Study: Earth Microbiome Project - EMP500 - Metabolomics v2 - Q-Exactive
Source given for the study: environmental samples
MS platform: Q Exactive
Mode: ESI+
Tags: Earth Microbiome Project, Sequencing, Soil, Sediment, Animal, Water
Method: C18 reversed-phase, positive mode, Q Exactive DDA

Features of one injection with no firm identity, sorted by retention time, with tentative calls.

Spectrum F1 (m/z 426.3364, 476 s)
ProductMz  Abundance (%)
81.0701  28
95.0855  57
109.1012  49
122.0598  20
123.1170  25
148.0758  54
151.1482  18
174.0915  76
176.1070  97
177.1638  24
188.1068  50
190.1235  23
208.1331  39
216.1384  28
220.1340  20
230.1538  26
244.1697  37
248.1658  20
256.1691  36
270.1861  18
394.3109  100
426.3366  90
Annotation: Best ion formula, uncertain: C28H44NO2+.
Peaks: 81.0701 = C6H9+; 95.0855 = C7H11+; 109.1012 = C8H13+; 122.0598 = C7H8NO+; 148.0758 = C9H10NO+; 151.1482 = C11H19+; 174.0915 = C11H12NO+; 176.1070 = C11H14NO+; 177.1638 = C13H21+; 188.1068 = C12H14NO+; 190.1235 = C12H16NO+; 208.1331 = C12H18NO2+; 216.1384 = C14H18NO+; 220.1340 = C13H18NO2+; 230.1538 = C15H20NO+; 244.1697 = C16H22NO+; 256.1691 = C17H22NO+; 270.1861 = C18H24NO+; 394.3109 = C27H40NO+ loss of CH4O; 426.3366 = C28H44NO2+ precursor

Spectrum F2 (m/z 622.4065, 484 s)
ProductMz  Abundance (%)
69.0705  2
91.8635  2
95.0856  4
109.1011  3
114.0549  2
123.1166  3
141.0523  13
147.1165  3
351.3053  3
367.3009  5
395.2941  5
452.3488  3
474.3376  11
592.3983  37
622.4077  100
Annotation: Small ions: 147.1165 C11H15+, 114.0549 C5H8NO2+, 109.1011 C8H13+, 95.0856 C7H11+.

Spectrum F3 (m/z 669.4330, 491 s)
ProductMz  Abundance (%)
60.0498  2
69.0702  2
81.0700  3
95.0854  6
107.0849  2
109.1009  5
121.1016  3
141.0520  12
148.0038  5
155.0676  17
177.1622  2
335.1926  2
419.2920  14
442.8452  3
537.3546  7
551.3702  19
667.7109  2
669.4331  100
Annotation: Best ion formula, uncertain: C38H62NaO8+.
Peaks: 69.0702 = C5H9+; 81.0700 = C6H9+; 95.0854 = C7H11+; 107.0849 = C8H11+; 109.1009 = C8H13+; 141.0520 = C5H10NaO3+; 155.0676 = C6H12NaO3+; 419.2920 = C27H40NaO2+; 537.3546 = C32H50NaO5+; 551.3702 = C33H52NaO5+; 669.4331 = C38H62NaO8+ precursor

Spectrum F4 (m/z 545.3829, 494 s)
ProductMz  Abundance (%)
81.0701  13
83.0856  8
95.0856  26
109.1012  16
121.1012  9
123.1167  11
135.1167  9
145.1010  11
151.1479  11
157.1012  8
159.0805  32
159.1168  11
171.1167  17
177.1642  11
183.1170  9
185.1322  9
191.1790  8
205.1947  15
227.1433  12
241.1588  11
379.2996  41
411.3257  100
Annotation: Best ion formula, uncertain: C33H53O6+.
Peaks: 81.0701 = C6H9+; 83.0856 = C6H11+; 95.0856 = C7H11+; 109.1012 = C8H13+; 145.1010 = C11H13+; 151.1479 = C11H19+; 157.1012 = C12H13+; 159.0805 = C11H11O+; 159.1168 = C12H15+; 171.1167 = C13H15+; 177.1642 = C13H21+; 183.1170 = C14H15+; 185.1322 = C14H17+; 191.1790 = C14H23+; 205.1947 = C15H25+; 227.1433 = C16H19O+; 241.1588 = C17H21O+; 379.2996 = C27H39O+; 411.3257 = C28H43O2+

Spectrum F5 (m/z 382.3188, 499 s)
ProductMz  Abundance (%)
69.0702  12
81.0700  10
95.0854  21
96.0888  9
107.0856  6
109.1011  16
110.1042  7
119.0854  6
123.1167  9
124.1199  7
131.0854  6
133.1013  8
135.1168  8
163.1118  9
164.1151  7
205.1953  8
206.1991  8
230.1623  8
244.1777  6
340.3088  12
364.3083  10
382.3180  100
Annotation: Composition C27H41O+; not identified further. What was isolated is the M+1 isotope of that ion.

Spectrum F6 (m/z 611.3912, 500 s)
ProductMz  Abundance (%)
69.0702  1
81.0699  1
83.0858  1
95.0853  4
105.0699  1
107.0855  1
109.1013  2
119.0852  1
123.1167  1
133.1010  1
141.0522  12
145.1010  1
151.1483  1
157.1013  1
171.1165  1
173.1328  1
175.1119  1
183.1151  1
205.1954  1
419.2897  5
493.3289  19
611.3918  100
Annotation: Best ion formula, uncertain: C35H56NaO7+.
Peaks: 69.0702 = C5H9+; 81.0699 = C6H9+; 83.0858 = C6H11+; 95.0853 = C7H11+; 105.0699 = C8H9+; 107.0855 = C8H11+; 109.1013 = C8H13+; 119.0852 = C9H11+; 141.0522 = C5H10NaO3+; 145.1010 = C11H13+; 151.1483 = C11H19+; 157.1013 = C12H13+; 171.1165 = C13H15+; 173.1328 = C13H17+; 175.1119 = C12H15O+; 205.1954 = C15H25+; 493.3289 = C30H46NaO4+; 611.3918 = C35H56NaO7+ precursor

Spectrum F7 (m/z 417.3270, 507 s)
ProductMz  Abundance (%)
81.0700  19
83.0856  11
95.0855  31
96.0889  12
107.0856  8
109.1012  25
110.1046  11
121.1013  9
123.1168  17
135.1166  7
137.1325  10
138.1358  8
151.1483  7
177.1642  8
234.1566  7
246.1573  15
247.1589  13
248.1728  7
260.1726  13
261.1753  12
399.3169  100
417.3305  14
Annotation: Mass differences fit H2O to 399.3169. Small ions: 151.1483 C11H19+, 137.1325 C10H17+, 109.1012 C8H13+, 107.0856 C8H11+, 95.0855 C7H11+, 83.0856 C6H11+, 81.0700 C6H9+.

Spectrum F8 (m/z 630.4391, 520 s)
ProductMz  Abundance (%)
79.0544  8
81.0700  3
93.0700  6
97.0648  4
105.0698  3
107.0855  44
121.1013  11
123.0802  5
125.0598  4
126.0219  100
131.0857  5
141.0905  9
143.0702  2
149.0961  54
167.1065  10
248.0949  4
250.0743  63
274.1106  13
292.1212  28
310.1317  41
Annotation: Ranked ion formulas (unconfirmed): C34H64NO7S+ (score 0.83, explains 100%). Under C34H64NO7S+: main product ions: 310.1317 C12H24NO6S+, 292.1212 C12H22NO5S+, 274.1106 C12H20NO4S+, 250.0743 C9H16NO5S+, 248.0949 C10H18NO4S+, 167.1065 C10H15O2+, 149.0961 C10H13O+, 141.0905 C8H13O2+, 131.0857 C10H11+, 126.0219 C2H8NO3S+, 125.0598 C7H9O2+, 123.0802 C8H11O+, 107.0855 C8H11+, 97.0648 C6H9O+, 93.0700 C7H9+, 79.0544 C6H7+.
